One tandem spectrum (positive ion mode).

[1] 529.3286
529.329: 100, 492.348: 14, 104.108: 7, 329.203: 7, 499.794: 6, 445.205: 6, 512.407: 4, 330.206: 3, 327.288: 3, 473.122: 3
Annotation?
Best ion formula, uncertain: C26H51NaO7P+. Another ion of the same compound would help confirm this. Elutes at 2.0 min.

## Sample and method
Run type: pooled QC
Method: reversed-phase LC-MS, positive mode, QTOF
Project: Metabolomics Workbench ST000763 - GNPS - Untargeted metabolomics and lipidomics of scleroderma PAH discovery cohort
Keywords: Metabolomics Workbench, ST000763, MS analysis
